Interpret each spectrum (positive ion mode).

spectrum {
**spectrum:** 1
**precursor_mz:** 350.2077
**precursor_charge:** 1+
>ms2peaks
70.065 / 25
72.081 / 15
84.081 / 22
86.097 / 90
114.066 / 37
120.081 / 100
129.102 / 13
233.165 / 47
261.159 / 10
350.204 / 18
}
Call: [M+H]+ of C18H27N3O4; a weak lead is Phe-Ile-Ala, CCC(C)C(NC(=O)C(N)Cc1ccccc1)C(=O)NC(C)C(=O)O or something close to it. Class: Polypeptides. Observed at 2.5 min.
Peaks:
  350.204: precursor
  261.159: C15H21N2O2+
  233.165: C14H21N2O+
  129.102: C6H13N2O+
  120.081: C8H10N+
  114.066: C4H8N3O+
  86.097: C5H12N+
  84.081: C5H10N+
  72.081: C4H10N+
  70.065: C4H8N+
Candidates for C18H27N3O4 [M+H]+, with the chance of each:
  Phe-Ile-Ala, CCC(C)C(NC(=O)C(N)Cc1ccccc1)C(=O)NC(C)C(=O)O, p=6%
  Leu-Phe-Ala, CC(C)CC(N)C(=O)NC(Cc1ccccc1)C(=O)NC(C)C(=O)O, p=6%
  Ile-Phe-Ala, CCC(C)C(N)C(=O)NC(Cc1ccccc1)C(=O)NC(C)C(=O)O, p=4%
  Phe-Ala-Ile, CCC(C)C(NC(=O)C(C)NC(=O)C(N)Cc1ccccc1)C(=O)O, p=3%
  none of these, p=81%

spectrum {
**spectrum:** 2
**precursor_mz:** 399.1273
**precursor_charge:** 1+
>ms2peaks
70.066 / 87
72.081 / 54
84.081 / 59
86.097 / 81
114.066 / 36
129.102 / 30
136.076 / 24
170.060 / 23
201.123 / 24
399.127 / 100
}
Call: Likely Riboflavin, Cc1cc2nc3c(=O)[nH]c(=O)nc-3n(CC(O)C(O)C(O)CO)c2cc1C (C17H20N4O6, [M+Na]+). Observed at 2.5 min.
Peaks:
  399.127: precursor
  201.123: C9H17N2O3+
  170.060: C11H8NO+
  136.076: C8H10NO+
  129.102: C6H13N2O+
  114.066: C4H8N3O+
  86.097: C5H12N+
  84.081: C5H10N+
  72.081: C4H10N+
  70.066: C4H8N+
Candidates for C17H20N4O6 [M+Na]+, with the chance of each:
  Riboflavin, Cc1cc2nc3c(=O)[nH]c(=O)nc-3n(CC(O)C(O)C(O)CO)c2cc1C, p=72%
  none of these, p=28%

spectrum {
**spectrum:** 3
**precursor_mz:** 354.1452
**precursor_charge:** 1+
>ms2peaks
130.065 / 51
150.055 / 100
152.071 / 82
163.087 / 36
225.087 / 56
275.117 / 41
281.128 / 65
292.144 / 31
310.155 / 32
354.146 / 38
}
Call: Tentatively Cc1ncc(CO)c(C2NC(C(=O)O)Cc3c2[nH]c2ccccc32)c1O (C19H19N3O4, [M+H]+). Observed at 2.5 min.
Peaks:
  354.146: precursor
  310.155: C18H20N3O2+
  292.144: C18H18N3O+
  281.128: C17H17N2O2+
  275.117: C18H15N2O+
  225.087: C10H13N2O4+
  163.087: C9H11N2O+
  152.071: C8H10NO2+
  150.055: C8H8NO2+
  130.065: C9H8N+
Candidates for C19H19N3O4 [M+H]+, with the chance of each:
  Cc1ncc(CO)c(C2NC(C(=O)O)Cc3c2[nH]c2ccccc32)c1O, p=52%
  none of these, p=48%

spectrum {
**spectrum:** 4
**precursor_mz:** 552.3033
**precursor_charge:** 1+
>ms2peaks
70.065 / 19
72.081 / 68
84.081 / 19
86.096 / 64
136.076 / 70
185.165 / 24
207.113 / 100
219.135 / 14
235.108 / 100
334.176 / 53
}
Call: Ion formula probably C24H43N5NaO8+. Another ion of the same compound would help confirm this. Observed at 2.5 min.
Peaks:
  334.176: C17H24N3O4+
  235.108: C12H15N2O3+
  207.113: C11H15N2O2+
  185.165: C10H21N2O+
  136.076: C8H10NO+
  86.096: C5H12N+
  84.081: C5H10N+
  72.081: C4H10N+
  70.065: C4H8N+

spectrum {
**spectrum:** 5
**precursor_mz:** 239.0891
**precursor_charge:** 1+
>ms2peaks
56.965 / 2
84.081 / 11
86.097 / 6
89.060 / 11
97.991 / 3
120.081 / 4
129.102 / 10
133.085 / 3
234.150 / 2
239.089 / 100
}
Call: By mass alone: 129.102 C6H13N2O+, 120.081 C8H10N+, 89.060 C4H9O2+, 86.097 C5H12N+, 84.081 C5H10N+. Formula: undetermined. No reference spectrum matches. Observed at 2.5 min.

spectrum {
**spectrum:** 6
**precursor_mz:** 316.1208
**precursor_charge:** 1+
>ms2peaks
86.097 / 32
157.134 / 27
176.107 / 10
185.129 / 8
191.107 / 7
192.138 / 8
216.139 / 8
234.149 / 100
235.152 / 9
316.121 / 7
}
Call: Ion formula probably C14H22NO5S+. Observed at 2.6 min.
Peaks:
  316.121: precursor
  234.149: C14H20NO2+
  216.139: C14H18NO+
  192.138: C12H18NO+
  191.107: C12H15O2+
  176.107: C11H14NO+
  86.097: C5H12N+

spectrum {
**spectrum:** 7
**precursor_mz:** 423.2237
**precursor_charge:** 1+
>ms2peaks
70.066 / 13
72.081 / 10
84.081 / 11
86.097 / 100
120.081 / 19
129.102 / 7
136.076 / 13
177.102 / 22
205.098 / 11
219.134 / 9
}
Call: Likely formula C20H30N4O6 ([M+H]+, ion C20H31N4O6+). Observed at 2.5 min.
Peaks:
  219.134: C9H19N2O4+
  177.102: C10H13N2O+
  136.076: C8H10NO+
  129.102: C6H13N2O+
  120.081: C8H10N+
  86.097: C5H12N+
  84.081: C5H10N+
  72.081: C4H10N+
  70.066: C4H8N+

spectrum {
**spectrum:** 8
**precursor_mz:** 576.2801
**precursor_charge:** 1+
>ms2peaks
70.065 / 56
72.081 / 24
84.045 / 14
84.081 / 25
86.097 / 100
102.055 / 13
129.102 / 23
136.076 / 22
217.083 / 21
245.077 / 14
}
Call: By mass alone: 136.076 C8H10NO+, 129.102 C6H13N2O+, 102.055 C4H8NO2+, 86.097 C5H12N+, 84.081 C5H10N+, 84.045 C4H6NO+, 72.081 C4H10N+, 70.065 C4H8N+. Formula: undetermined. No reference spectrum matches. Observed at 2.5 min.

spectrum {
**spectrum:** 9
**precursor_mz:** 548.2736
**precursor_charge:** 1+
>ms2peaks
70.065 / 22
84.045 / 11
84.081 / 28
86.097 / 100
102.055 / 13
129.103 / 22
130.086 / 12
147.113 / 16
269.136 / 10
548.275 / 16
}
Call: A weak lead: LPE 22:6, C27H44NO7P, [M+Na]+. Another ion of the same compound would help confirm this. Observed at 2.3 min.
Peaks:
  548.275: precursor
  130.086: C6H12NO2+
  102.055: C4H8NO2+
  86.097: C5H12N+
  84.081: C5H10N+
  84.045: C4H6NO+
  70.065: C4H8N+

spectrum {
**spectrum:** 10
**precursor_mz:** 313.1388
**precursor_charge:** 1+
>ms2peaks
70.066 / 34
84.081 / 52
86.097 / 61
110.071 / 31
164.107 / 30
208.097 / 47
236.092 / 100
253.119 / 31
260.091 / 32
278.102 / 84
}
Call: Ion formula probably C14H21N2O6+. Observed at 2.3 min.
Peaks:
  278.102: C14H16NO5+
  260.091: C14H14NO4+
  253.119: C12H17N2O4+
  236.092: C12H14NO4+
  208.097: C11H14NO3+
  164.107: C10H14NO+
  86.097: C5H12N+
  84.081: C5H10N+
  70.066: C4H8N+

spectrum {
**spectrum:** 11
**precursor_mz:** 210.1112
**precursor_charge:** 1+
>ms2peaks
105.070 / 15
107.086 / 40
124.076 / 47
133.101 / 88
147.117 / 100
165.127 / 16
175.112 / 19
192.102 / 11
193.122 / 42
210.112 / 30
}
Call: Ion formula probably C11H16NO3+. Observed at 2.6 min.
Peaks:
  210.112: precursor
  192.102: C11H14NO2+
  133.101: C10H13+
  124.076: C7H10NO+
  107.086: C8H11+
  105.070: C8H9+

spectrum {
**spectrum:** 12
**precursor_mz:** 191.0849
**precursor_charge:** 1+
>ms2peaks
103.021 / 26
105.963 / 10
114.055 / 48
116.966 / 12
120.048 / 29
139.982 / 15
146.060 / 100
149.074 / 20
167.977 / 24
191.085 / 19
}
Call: Likely formula C7H14N2O2S ([M+H]+, ion C7H15N2O2S+). Much of the strong signal is not assigned to this ion. Observed at 2.4 min.

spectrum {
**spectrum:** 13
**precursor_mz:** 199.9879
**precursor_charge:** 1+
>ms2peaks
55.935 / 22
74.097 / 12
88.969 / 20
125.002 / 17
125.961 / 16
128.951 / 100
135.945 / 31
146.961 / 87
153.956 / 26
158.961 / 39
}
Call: Reads as inorganic or metal-containing ion. Observed at 2.3 min.

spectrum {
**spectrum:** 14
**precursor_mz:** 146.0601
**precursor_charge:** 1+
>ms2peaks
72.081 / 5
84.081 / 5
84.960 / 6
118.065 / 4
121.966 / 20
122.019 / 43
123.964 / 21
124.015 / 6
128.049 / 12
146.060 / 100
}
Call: Ion formula probably C9H8NO+. Observed at 2.2 min.

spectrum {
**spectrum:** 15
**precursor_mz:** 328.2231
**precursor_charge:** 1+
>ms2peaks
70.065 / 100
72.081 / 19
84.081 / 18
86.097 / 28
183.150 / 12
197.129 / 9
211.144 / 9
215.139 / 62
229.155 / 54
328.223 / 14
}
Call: [M+H]+ of C16H29N3O4; a weak lead is Ile-Pro-Val, CCC(C)C(N)C(=O)N1CCCC1C(=O)NC(C(=O)O)C(C)C or something close to it. Observed at 2.2 min.
Peaks:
  328.223: precursor
  229.155: C11H21N2O3+
  215.139: C10H19N2O3+
  211.144: C11H19N2O2+
  197.129: C10H17N2O2+
  183.150: C10H19N2O+
  86.097: C5H12N+
  84.081: C5H10N+
  72.081: C4H10N+
  70.065: C4H8N+
Candidates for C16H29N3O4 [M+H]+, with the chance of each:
  Diprotin B, CC(C)CC(NC(=O)C1CCCN1C(=O)C(N)C(C)C)C(=O)O, p=18%
  CCC(C)C(NC(=O)C1CCCN1C(=O)C(N)C(C)C)C(=O)O, p=12%
  Ile-Pro-Val, CCC(C)C(N)C(=O)N1CCCC1C(=O)NC(C(=O)O)C(C)C, p=11%
  Leu-Pro-Val, CC(C)CC(N)C(=O)N1CCCC1C(=O)NC(C(=O)O)C(C)C, p=4%
  none of these, p=55%

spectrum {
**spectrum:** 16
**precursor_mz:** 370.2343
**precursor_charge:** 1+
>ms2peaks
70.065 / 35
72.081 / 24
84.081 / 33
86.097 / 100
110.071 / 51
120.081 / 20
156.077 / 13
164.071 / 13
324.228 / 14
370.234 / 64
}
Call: Ion formula probably C18H32N3O5+. This scan alone may not settle the call. Observed at 2.6 min.
Peaks:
  370.234: precursor
  324.228: C17H30N3O3+
  164.071: C9H10NO2+
  156.077: C6H10N3O2+
  120.081: C8H10N+
  110.071: C5H8N3+
  86.097: C5H12N+
  84.081: C5H10N+
  72.081: C4H10N+
  70.065: C4H8N+

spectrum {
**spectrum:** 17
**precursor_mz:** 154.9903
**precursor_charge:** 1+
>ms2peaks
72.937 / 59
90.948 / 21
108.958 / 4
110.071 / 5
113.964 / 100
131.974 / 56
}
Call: Reads as inorganic or metal-containing ion. Observed at 2.4 min.

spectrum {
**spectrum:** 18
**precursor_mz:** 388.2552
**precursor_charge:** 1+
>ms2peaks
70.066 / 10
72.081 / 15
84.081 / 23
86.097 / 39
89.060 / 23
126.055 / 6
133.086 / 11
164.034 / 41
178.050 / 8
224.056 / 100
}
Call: Ion formula probably C16H38NO9+. This scan alone may not settle the call. Observed at 2.5 min.

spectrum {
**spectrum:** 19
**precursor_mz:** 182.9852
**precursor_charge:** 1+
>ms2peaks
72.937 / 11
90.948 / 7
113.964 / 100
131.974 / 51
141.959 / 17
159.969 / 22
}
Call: Reads as inorganic or metal-containing ion. Observed at 2.4 min.

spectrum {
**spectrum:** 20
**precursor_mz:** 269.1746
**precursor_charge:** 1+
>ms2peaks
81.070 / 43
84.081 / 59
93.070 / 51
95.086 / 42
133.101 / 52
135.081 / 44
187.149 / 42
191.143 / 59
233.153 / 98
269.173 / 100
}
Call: Precursor loses 2 H2O to 233.153. By mass alone: 135.081 C9H11O+, 133.101 C10H13+, 95.086 C7H11+, 93.070 C7H9+, 84.081 C5H10N+, 81.070 C6H9+. Formula: undetermined. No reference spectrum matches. Observed at 2.3 min.

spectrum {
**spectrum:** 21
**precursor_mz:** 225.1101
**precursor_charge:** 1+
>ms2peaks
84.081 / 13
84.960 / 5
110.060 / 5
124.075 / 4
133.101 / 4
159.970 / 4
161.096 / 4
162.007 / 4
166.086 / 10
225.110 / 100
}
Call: By mass alone: 133.101 C10H13+, 84.081 C5H10N+. Formula: undetermined. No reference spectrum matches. Observed at 2.5 min.

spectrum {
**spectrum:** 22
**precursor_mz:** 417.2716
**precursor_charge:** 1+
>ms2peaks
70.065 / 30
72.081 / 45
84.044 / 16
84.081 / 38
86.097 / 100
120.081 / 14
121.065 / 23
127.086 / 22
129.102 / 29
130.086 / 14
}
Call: Likely formula C19H36N4O6 ([M+H]+, ion C19H37N4O6+). This scan alone may not settle the call. Observed at 2.6 min.
Peaks:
  130.086: C6H12NO2+
  129.102: C6H13N2O+
  127.086: C6H11N2O+
  121.065: C8H9O+
  120.081: C8H10N+
  86.097: C5H12N+
  84.081: C5H10N+
  84.044: C4H6NO+
  72.081: C4H10N+
  70.065: C4H8N+

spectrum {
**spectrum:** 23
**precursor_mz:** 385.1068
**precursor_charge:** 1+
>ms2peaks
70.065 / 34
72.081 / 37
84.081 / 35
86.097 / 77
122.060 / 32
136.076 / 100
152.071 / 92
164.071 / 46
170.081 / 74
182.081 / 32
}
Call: By mass alone: 170.081 C8H12NO3+, 152.071 C8H10NO2+, 136.076 C8H10NO+, 122.060 C7H8NO+, 86.097 C5H12N+, 84.081 C5H10N+, 72.081 C4H10N+, 70.065 C4H8N+. Tentative formulas, best first: C16H21N2O7S+ 0.42. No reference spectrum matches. Observed at 2.2 min.

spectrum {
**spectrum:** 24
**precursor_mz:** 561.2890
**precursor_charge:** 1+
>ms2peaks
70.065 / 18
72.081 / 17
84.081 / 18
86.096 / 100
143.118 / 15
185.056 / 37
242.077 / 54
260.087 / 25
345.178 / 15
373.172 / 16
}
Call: Ion formula probably C23H41N6O10+. Observed at 2.5 min.
Peaks:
  373.172: C15H25N4O7+
  345.178: C14H25N4O6+
  260.087: C9H14N3O6+
  242.077: C9H12N3O5+
  185.056: C7H9N2O4+
  143.118: C7H15N2O+
  86.096: C5H12N+
  84.081: C5H10N+
  72.081: C4H10N+
  70.065: C4H8N+

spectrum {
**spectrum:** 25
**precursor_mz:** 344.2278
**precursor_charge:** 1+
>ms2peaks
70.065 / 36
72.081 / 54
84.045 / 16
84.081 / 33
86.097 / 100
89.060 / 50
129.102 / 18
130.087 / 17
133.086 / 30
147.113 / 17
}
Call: Ion formula probably C14H34NO8+. Observed at 2.3 min.
Peaks:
  133.086: C6H13O3+
  89.060: C4H9O2+

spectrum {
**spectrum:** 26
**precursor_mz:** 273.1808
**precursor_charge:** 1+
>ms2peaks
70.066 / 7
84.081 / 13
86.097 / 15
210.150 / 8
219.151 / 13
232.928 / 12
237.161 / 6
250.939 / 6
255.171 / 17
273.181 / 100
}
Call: Ion formula probably C13H25N2O4+. This scan alone may not settle the call. Observed at 2.4 min.
Peaks:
  273.181: precursor
  255.171: C13H23N2O3+
  237.161: C13H21N2O2+
  210.150: C12H20NO2+
  86.097: C5H12N+
  84.081: C5H10N+
  70.066: C4H8N+

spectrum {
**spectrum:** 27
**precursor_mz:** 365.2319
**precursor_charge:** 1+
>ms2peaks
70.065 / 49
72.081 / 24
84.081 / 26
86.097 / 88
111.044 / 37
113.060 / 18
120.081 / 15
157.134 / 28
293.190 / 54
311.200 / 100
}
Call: Precursor loses 3 H2O to 311.200. By mass alone: 157.134 C8H17N2O+, 120.081 C8H10N+, 113.060 C6H9O2+, 111.044 C6H7O2+, 86.097 C5H12N+, 84.081 C5H10N+, 72.081 C4H10N+, 70.065 C4H8N+. Formula: undetermined. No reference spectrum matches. Observed at 2.3 min.

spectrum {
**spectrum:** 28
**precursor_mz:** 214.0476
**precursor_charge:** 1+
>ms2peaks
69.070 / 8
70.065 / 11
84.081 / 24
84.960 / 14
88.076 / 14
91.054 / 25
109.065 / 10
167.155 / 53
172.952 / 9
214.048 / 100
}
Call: Ion formula probably C10H9NNaO3+. Another ion of the same compound would help confirm this. Observed at 2.2 min.

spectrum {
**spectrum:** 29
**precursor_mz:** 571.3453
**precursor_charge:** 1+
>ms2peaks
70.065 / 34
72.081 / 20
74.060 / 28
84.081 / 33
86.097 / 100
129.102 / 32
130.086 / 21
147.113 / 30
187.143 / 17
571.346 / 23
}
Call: Ion formula probably C26H47N6O8+. Observed at 2.5 min.
Peaks:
  571.346: precursor
  187.143: C9H19N2O2+
  147.113: C6H15N2O2+
  130.086: C6H12NO2+
  129.102: C6H13N2O+
  86.097: C5H12N+
  84.081: C5H10N+
  74.060: C3H8NO+
  72.081: C4H10N+
  70.065: C4H8N+

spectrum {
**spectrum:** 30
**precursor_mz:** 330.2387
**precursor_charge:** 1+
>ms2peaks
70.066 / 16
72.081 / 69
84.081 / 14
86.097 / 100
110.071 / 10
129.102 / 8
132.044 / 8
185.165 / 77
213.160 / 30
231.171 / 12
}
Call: Likely formula C16H31N3O4 ([M+H]+, ion C16H32N3O4+). Observed at 2.4 min.
Peaks:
  231.171: C11H23N2O3+
  213.160: C11H21N2O2+
  185.165: C10H21N2O+
  132.044: C8H6NO+
  129.102: C6H13N2O+
  110.071: C5H8N3+
  86.097: C5H12N+
  84.081: C5H10N+
  72.081: C4H10N+
  70.066: C4H8N+
Candidates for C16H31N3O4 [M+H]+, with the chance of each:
  Leu-Val-Val, CC(C)CC(N)C(=O)NC(C(=O)NC(C(=O)O)C(C)C)C(C)C, p=11%
  Ile-Val-Val, CCC(C)C(N)C(=O)NC(C(=O)NC(C(=O)O)C(C)C)C(C)C, p=5%
  Val-Ile-Val, CCC(C)C(NC(=O)C(N)C(C)C)C(=O)NC(C(=O)O)C(C)C, p=5%
  Val-Leu-Val, CC(C)CC(NC(=O)C(N)C(C)C)C(=O)NC(C(=O)O)C(C)C, p=3%
  none of these, p=76%

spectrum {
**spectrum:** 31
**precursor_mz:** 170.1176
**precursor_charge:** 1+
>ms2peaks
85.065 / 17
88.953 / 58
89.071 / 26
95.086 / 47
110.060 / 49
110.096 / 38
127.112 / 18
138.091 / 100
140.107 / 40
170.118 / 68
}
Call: Likely formula C9H15NO2 ([M+H]+, ion C9H16NO2+). Observed at 2.5 min.
Peaks:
  170.118: precursor
  140.107: C8H14NO+
  138.091: C8H12NO+
  127.112: C8H15O+
  110.096: C7H12N+
  110.060: C6H8NO+
  95.086: C7H11+
  85.065: C5H9O+

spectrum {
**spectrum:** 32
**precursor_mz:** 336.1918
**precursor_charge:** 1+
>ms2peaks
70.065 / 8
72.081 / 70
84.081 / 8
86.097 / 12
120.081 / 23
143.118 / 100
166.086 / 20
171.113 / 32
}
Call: [M+H]+ of C17H25N3O4; a weak lead is Ala-Val-Phe, CC(N)C(=O)NC(C(=O)NC(Cc1ccccc1)C(=O)O)C(C)C or something close to it. Class: Polypeptides. Observed at 2.5 min.
Peaks:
  171.113: C8H15N2O2+
  166.086: C9H12NO2+
  143.118: C7H15N2O+
  120.081: C8H10N+
  86.097: C5H12N+
  84.081: C5H10N+
  72.081: C4H10N+
  70.065: C4H8N+
Candidates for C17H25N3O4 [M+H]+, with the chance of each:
  Ala-Val-Phe, CC(N)C(=O)NC(C(=O)NC(Cc1ccccc1)C(=O)O)C(C)C, p=25%
  Val-Ala-Phe, CC(NC(=O)C(N)C(C)C)C(=O)NC(Cc1ccccc1)C(=O)O, p=7%
  none of these, p=68%

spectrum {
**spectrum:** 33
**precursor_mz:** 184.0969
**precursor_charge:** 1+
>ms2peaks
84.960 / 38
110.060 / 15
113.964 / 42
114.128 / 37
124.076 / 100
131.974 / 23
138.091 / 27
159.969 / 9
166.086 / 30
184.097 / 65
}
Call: Likely formula C9H13NO3 ([M+H]+, ion C9H14NO3+). This scan alone may not settle the call. Observed at 2.4 min.
Peaks:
  184.097: precursor
  166.086: C9H12NO2+
  138.091: C8H12NO+
  124.076: C7H10NO+
  110.060: C6H8NO+
Candidates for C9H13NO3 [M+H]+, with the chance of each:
  CC1(C)OC(=O)C2C(=O)NCCC21, p=6%
  O=C(O)CC12CCCN1C(=O)CC2 (in silico), p=4%
  none of these, p=90%

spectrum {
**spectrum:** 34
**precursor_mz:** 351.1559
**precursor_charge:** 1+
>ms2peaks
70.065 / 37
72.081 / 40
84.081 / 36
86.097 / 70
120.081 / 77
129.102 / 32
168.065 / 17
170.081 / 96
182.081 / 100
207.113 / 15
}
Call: By mass alone: 170.081 C8H12NO3+, 129.102 C6H13N2O+, 120.081 C8H10N+, 86.097 C5H12N+, 84.081 C5H10N+, 72.081 C4H10N+, 70.065 C4H8N+. Tentative formulas, best first: C17H23N2O6+ 0.22. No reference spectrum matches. Observed at 2.4 min.
